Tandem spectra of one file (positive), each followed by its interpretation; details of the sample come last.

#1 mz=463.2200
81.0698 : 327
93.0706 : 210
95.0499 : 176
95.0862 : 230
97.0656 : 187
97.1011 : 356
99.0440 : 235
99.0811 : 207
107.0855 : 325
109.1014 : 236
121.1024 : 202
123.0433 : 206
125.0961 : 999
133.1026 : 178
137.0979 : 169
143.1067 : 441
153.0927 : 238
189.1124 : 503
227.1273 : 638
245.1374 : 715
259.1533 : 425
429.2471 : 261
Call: Low-mass fragments fit 109.1014 C8H13+, 107.0855 C8H11+, 99.0811 C6H11O+, 97.1011 C7H13+, 97.0656 C6H9O+, 95.0862 C7H11+, 95.0499 C6H7O+, 93.0706 C7H9+, 81.0698 C6H9+. Tentative formulas, best first: C21H35O11+ 0.15. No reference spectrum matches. tR 4.5 min.

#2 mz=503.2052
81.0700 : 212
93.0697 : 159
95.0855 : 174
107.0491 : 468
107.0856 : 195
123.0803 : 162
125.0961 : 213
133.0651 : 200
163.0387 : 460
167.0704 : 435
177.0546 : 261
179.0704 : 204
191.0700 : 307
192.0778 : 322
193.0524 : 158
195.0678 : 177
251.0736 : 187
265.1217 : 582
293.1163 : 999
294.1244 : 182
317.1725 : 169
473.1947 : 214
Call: Likely formula C30H30O7 ([M+H]+, ion C30H31O7+). Estimated probability 0.73. tR 4.5 min.
Annotated peaks: m/z 81.0700 C6H9+; m/z 93.0697 C7H9+; m/z 95.0855 C7H11+; m/z 107.0491 C7H7O+; m/z 107.0856 C8H11+; m/z 133.0651 C9H9O+; m/z 163.0387 C9H7O3+; m/z 167.0704 C9H11O3+; m/z 177.0546 C10H9O3+; m/z 179.0704 C10H11O3+; m/z 191.0700 C11H11O3+; m/z 265.1217 C18H17O2+; m/z 293.1163 C19H17O3+; m/z 317.1725 C19H25O4+; m/z 473.1947 C29H29O6+ (CH2O lost)

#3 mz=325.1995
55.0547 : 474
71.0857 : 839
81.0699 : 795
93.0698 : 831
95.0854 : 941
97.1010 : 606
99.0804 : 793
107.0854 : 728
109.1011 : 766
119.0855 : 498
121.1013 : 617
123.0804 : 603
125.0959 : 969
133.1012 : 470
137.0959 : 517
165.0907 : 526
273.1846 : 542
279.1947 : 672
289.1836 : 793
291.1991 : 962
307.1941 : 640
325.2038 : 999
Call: Ion formula probably C18H29O5+. Estimated probability 0.85. tR 4.5 min.
Annotated peaks: m/z 55.0547 C4H7+; m/z 71.0857 C5H11+; m/z 81.0699 C6H9+; m/z 93.0698 C7H9+; m/z 95.0854 C7H11+; m/z 97.1010 C7H13+; m/z 99.0804 C6H11O+; m/z 107.0854 C8H11+; m/z 109.1011 C8H13+; m/z 119.0855 C9H11+; m/z 133.1012 C10H13+; m/z 137.0959 C9H13O+; m/z 165.0907 C10H13O2+; m/z 279.1947 C17H27O3+ (CH2O2 lost); m/z 325.2038 C18H29O5+ precursor

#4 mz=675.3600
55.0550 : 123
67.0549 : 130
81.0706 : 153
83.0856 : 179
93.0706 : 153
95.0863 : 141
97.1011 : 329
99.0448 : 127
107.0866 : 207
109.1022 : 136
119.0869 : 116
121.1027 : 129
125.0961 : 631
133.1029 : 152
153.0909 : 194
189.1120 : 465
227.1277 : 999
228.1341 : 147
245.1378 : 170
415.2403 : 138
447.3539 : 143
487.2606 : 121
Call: Low-mass fragments fit 109.1022 C8H13+, 107.0866 C8H11+, 99.0448 C5H7O2+, 97.1011 C7H13+, 95.0863 C7H11+, 93.0706 C7H9+, 83.0856 C6H11+, 81.0706 C6H9+, 67.0549 C5H7+, 55.0550 C4H7+. Formula: undetermined. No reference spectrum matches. tR 4.6 min.

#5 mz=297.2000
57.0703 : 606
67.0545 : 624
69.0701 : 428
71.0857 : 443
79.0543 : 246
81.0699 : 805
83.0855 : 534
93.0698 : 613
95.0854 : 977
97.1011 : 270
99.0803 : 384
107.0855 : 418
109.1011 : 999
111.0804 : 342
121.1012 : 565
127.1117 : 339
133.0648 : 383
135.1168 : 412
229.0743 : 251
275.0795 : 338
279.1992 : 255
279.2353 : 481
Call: Low-mass fragments fit 135.1168 C10H15+, 109.1011 C8H13+, 107.0855 C8H11+, 97.1011 C7H13+, 95.0854 C7H11+, 93.0698 C7H9+, 83.0855 C6H11+, 81.0699 C6H9+, 79.0543 C6H7+, 71.0857 C5H11+, 69.0701 C5H9+, 67.0545 C5H7+, 57.0703 C4H9+. Tentative formulas, best first: C16H29N2OS+ 0.11. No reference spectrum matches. tR 4.5 min.

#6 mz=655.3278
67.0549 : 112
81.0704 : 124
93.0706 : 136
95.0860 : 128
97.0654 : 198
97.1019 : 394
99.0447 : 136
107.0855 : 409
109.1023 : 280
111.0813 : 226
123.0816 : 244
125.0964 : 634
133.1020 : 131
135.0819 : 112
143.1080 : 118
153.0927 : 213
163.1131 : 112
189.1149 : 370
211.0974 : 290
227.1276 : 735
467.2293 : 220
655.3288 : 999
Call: Ion formula probably C31H52NaO13+. tR 4.6 min.
Annotated peaks: m/z 67.0549 C5H7+; m/z 81.0704 C6H9+; m/z 93.0706 C7H9+; m/z 95.0860 C7H11+; m/z 97.0654 C6H9O+; m/z 97.1019 C7H13+; m/z 99.0447 C5H7O2+; m/z 107.0855 C8H11+; m/z 109.1023 C8H13+; m/z 111.0813 C7H11O+; m/z 133.1020 C10H13+; m/z 211.0974 C11H15O4+; m/z 227.1276 C12H19O4+; m/z 467.2293 C24H35O9+; m/z 655.3288 C31H52NaO13+ precursor

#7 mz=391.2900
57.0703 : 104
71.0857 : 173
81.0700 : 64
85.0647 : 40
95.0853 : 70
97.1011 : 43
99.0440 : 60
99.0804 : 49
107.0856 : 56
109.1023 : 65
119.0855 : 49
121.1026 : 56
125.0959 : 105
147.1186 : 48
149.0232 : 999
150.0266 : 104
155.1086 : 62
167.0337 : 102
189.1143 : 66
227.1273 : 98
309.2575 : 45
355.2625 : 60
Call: Low-mass fragments fit 109.1023 C8H13+, 107.0856 C8H11+, 95.0853 C7H11+, 81.0700 C6H9+, 71.0857 C5H11+, 57.0703 C4H9+. Formula: undetermined. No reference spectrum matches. tR 4.5 min.

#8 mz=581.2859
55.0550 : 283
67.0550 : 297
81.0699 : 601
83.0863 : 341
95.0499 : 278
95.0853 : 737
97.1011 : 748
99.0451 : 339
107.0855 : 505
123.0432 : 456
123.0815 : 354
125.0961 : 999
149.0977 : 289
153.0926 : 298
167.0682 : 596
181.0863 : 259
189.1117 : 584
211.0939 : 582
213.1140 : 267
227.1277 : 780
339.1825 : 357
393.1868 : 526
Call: Low-mass fragments fit 107.0855 C8H11+, 99.0451 C5H7O2+, 97.1011 C7H13+, 95.0853 C7H11+, 95.0499 C6H7O+, 83.0863 C6H11+, 81.0699 C6H9+, 67.0550 C5H7+, 55.0550 C4H7+. Formula: undetermined. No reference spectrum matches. tR 4.7 min.

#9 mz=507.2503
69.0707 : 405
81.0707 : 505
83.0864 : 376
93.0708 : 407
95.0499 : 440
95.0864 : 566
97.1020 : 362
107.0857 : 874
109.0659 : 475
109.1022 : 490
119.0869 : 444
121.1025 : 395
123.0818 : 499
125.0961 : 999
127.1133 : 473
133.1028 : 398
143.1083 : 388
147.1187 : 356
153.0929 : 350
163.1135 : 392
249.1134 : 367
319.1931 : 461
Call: Low-mass fragments fit 109.1022 C8H13+, 109.0659 C7H9O+, 107.0857 C8H11+, 97.1020 C7H13+, 95.0864 C7H11+, 95.0499 C6H7O+, 93.0708 C7H9+, 83.0864 C6H11+, 81.0707 C6H9+, 69.0707 C5H9+. Formula: undetermined. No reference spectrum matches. tR 4.6 min.

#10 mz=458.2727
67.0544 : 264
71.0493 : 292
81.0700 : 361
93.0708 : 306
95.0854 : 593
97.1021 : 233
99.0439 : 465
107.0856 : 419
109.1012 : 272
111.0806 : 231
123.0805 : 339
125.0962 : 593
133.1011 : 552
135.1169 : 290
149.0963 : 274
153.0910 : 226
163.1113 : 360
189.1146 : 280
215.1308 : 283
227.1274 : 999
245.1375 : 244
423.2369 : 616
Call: Ion formula probably C23H40NO8+. This ion alone may not settle the call. Estimated probability 0.73. tR 4.4 min.
Annotated peaks: m/z 67.0544 C5H7+; m/z 71.0493 C4H7O+; m/z 81.0700 C6H9+; m/z 93.0708 C7H9+; m/z 95.0854 C7H11+; m/z 97.1021 C7H13+; m/z 99.0439 C5H7O2+; m/z 107.0856 C8H11+; m/z 109.1012 C8H13+; m/z 111.0806 C7H11O+; m/z 133.1011 C10H13+; m/z 135.1169 C10H15+; m/z 149.0963 C10H13O+; m/z 153.0910 C9H13O2+; m/z 163.1113 C11H15O+; m/z 227.1274 C12H19O4+; m/z 245.1375 C12H21O5+; m/z 423.2369 C23H35O7+ (H2O + NH3 lost)

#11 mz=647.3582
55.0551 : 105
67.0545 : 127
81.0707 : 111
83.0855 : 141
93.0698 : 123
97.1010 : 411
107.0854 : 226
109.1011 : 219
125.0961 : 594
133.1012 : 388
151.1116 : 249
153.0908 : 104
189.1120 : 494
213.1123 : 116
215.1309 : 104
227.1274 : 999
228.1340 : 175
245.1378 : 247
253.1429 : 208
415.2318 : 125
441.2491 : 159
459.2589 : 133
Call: Ion formula probably C32H55O13+. This ion alone may not settle the call. Estimated probability 0.56. tR 4.7 min.
Annotated peaks: m/z 55.0551 C4H7+; m/z 67.0545 C5H7+; m/z 81.0707 C6H9+; m/z 83.0855 C6H11+; m/z 93.0698 C7H9+; m/z 97.1010 C7H13+; m/z 107.0854 C8H11+; m/z 109.1011 C8H13+; m/z 133.1012 C10H13+; m/z 151.1116 C10H15O+; m/z 153.0908 C9H13O2+; m/z 189.1120 C9H17O4+; m/z 213.1123 C11H17O4+; m/z 227.1274 C12H19O4+; m/z 245.1378 C12H21O5+; m/z 253.1429 C14H21O4+; m/z 415.2318 C21H35O8+; m/z 441.2491 C23H37O8+; m/z 459.2589 C23H39O9+

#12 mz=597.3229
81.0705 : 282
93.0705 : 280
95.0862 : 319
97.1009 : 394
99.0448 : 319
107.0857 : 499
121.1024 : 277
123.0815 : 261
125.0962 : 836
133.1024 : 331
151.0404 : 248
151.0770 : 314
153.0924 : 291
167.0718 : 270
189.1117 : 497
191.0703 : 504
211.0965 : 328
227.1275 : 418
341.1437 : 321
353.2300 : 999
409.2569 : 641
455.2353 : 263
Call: Low-mass fragments fit 107.0857 C8H11+, 99.0448 C5H7O2+, 97.1009 C7H13+, 95.0862 C7H11+, 93.0705 C7H9+, 81.0705 C6H9+. Formula: undetermined. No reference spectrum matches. tR 4.4 min.

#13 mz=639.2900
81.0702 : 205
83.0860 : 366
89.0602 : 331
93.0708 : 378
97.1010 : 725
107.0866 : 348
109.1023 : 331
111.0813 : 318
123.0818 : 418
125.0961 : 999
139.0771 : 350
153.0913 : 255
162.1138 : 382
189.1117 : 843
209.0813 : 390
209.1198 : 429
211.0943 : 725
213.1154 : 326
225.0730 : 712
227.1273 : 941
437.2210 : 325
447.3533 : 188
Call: Low-mass fragments fit 111.0813 C7H11O+, 109.1023 C8H13+, 107.0866 C8H11+, 97.1010 C7H13+, 93.0708 C7H9+, 89.0602 C4H9O2+, 83.0860 C6H11+, 81.0702 C6H9+. Often a marker: 89.0602 (polyethylene glycol unit); isomers are possible. Formula: undetermined. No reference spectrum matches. tR 4.4 min.

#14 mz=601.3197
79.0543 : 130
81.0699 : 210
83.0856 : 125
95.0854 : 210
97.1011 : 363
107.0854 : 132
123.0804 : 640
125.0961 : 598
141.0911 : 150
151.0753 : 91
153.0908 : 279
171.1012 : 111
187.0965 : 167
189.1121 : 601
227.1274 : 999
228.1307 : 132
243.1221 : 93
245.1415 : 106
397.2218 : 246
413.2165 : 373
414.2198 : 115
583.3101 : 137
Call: Likely formula C30H48O12 ([M+H]+, ion C30H49O12+). This scan alone may not settle the call. Estimated probability 0.86. tR 4.7 min.
Annotated peaks: m/z 79.0543 C6H7+; m/z 81.0699 C6H9+; m/z 83.0856 C6H11+; m/z 95.0854 C7H11+; m/z 97.1011 C7H13+; m/z 107.0854 C8H11+; m/z 141.0911 C8H13O2+; m/z 151.0753 C9H11O2+; m/z 153.0908 C9H13O2+; m/z 171.1012 C9H15O3+; m/z 187.0965 C9H15O4+; m/z 189.1121 C9H17O4+; m/z 227.1274 C12H19O4+; m/z 243.1221 C12H19O5+; m/z 397.2218 C21H33O7+; m/z 413.2165 C21H33O8+; m/z 583.3101 C30H47O11+ (H2O lost)

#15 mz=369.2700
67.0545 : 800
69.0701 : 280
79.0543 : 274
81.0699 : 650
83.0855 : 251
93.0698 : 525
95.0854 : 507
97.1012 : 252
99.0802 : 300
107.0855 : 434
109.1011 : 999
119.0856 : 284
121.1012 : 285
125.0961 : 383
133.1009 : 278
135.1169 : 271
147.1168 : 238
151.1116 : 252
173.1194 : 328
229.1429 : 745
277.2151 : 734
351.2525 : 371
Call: Low-mass fragments fit 147.1168 C11H15+, 135.1169 C10H15+, 133.1009 C10H13+, 119.0856 C9H11+, 109.1011 C8H13+, 107.0855 C8H11+, 97.1012 C7H13+, 95.0854 C7H11+, 93.0698 C7H9+, 83.0855 C6H11+, 81.0699 C6H9+, 79.0543 C6H7+, 69.0701 C5H9+, 67.0545 C5H7+. Formula: undetermined. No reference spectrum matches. tR 4.5 min.

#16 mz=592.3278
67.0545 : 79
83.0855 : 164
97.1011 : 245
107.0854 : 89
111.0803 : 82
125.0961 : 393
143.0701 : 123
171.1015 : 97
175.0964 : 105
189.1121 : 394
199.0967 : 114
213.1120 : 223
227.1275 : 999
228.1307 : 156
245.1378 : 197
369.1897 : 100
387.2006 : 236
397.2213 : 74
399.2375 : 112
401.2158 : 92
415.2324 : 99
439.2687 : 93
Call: Ion formula probably C28H50NO12+. tR 4.5 min.
Annotated peaks: m/z 67.0545 C5H7+; m/z 83.0855 C6H11+; m/z 97.1011 C7H13+; m/z 107.0854 C8H11+; m/z 111.0803 C7H11O+; m/z 143.0701 C7H11O3+; m/z 171.1015 C9H15O3+; m/z 175.0964 C8H15O4+; m/z 189.1121 C9H17O4+; m/z 199.0967 C10H15O4+; m/z 213.1120 C11H17O4+; m/z 227.1275 C12H19O4+; m/z 245.1378 C12H21O5+; m/z 369.1897 C19H29O7+; m/z 387.2006 C19H31O8+; m/z 397.2213 C21H33O7+; m/z 399.2375 C21H35O7+; m/z 401.2158 C20H33O8+; m/z 415.2324 C21H35O8+; m/z 439.2687 C24H39O7+

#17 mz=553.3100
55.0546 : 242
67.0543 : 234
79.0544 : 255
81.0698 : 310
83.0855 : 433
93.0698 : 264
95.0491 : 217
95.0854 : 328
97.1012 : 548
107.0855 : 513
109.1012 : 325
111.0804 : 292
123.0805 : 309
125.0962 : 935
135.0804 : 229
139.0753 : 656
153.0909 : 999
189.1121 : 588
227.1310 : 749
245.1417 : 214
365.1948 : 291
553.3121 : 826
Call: Low-mass fragments fit 109.1012 C8H13+, 107.0855 C8H11+, 97.1012 C7H13+, 95.0854 C7H11+, 93.0698 C7H9+, 83.0855 C6H11+, 81.0698 C6H9+, 79.0544 C6H7+, 67.0543 C5H7+, 55.0546 C4H7+. Formula: undetermined. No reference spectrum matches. tR 4.6 min.

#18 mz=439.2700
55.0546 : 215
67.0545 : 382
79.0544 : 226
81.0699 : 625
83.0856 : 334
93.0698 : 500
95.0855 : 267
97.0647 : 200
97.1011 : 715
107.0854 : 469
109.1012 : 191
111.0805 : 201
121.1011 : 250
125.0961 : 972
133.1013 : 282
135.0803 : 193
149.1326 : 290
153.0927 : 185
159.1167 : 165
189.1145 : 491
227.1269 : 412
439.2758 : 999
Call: Low-mass fragments fit 159.1167 C12H15+, 149.1326 C11H17+, 133.1013 C10H13+, 109.1012 C8H13+, 107.0854 C8H11+, 97.1011 C7H13+, 95.0855 C7H11+, 93.0698 C7H9+, 83.0856 C6H11+, 81.0699 C6H9+, 79.0544 C6H7+, 67.0545 C5H7+, 55.0546 C4H7+. Tentative formulas, best first: C24H39O7+ 0.39; C25H35N4O3+ 0.16. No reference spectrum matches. tR 4.4 min.

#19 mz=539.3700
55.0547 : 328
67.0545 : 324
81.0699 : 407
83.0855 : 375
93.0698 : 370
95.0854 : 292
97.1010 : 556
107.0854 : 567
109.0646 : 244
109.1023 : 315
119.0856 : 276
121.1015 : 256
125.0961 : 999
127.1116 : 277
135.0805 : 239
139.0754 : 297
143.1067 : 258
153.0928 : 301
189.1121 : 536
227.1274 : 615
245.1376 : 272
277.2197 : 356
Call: Low-mass fragments fit 119.0856 C9H11+, 109.1023 C8H13+, 107.0854 C8H11+, 97.1010 C7H13+, 95.0854 C7H11+, 93.0698 C7H9+, 83.0855 C6H11+, 81.0699 C6H9+, 67.0545 C5H7+, 55.0547 C4H7+. Tentative formulas, best first: C34H51O5+ 0.24. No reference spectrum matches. tR 4.4 min.

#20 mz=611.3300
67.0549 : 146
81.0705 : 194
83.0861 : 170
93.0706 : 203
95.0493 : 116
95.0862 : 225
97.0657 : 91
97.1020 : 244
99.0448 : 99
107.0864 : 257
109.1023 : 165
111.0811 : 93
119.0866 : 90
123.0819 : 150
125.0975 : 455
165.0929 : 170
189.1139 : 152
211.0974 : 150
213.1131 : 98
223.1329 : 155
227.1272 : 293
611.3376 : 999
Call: Low-mass fragments fit 119.0866 C9H11+, 111.0811 C7H11O+, 109.1023 C8H13+, 107.0864 C8H11+, 99.0448 C5H7O2+, 97.1020 C7H13+, 97.0657 C6H9O+, 95.0862 C7H11+, 93.0706 C7H9+, 83.0861 C6H11+, 81.0705 C6H9+, 67.0549 C5H7+. Formula: undetermined. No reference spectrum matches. tR 4.4 min.

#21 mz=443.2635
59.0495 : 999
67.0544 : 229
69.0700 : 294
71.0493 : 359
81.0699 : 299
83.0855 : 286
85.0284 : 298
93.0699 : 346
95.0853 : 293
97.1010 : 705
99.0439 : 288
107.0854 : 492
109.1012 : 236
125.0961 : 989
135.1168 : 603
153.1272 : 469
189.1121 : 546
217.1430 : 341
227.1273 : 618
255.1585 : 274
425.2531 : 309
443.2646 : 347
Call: Ion formula probably C23H39O8+. Possibly formed in the source. Estimated probability 0.89. tR 4.4 min.
Annotated peaks: m/z 59.0495 C3H7O+; m/z 67.0544 C5H7+; m/z 69.0700 C5H9+; m/z 71.0493 C4H7O+; m/z 81.0699 C6H9+; m/z 83.0855 C6H11+; m/z 85.0284 C4H5O2+; m/z 93.0699 C7H9+; m/z 95.0853 C7H11+; m/z 97.1010 C7H13+; m/z 99.0439 C5H7O2+; m/z 107.0854 C8H11+; m/z 109.1012 C8H13+; m/z 135.1168 C10H15+; m/z 153.1272 C10H17O+; m/z 189.1121 C9H17O4+; m/z 217.1430 C11H21O4+; m/z 227.1273 C12H19O4+; m/z 255.1585 C14H23O4+; m/z 425.2531 C23H37O7+ (H2O lost); m/z 443.2646 C23H39O8+ precursor

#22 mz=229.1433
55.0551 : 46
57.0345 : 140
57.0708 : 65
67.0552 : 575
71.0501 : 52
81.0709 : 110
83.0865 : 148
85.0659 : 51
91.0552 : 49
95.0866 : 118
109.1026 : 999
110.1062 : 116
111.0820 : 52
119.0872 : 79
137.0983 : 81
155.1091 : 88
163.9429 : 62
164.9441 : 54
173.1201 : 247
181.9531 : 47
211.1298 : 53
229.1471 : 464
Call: Ion formula probably C12H21O4+. This scan alone may not settle the call. tR 4.5 min.

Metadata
Source: Homo sapiens
Instrument: Q Exactive
Study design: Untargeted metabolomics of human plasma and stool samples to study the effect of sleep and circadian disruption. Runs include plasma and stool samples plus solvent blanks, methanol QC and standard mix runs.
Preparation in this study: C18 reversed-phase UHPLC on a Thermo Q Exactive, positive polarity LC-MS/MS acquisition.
Sample: method: C18 RP-UHPLC, positive mode, Q Exactive; material: feces
Dataset: ONR HumanStudy
Tags: Sleep
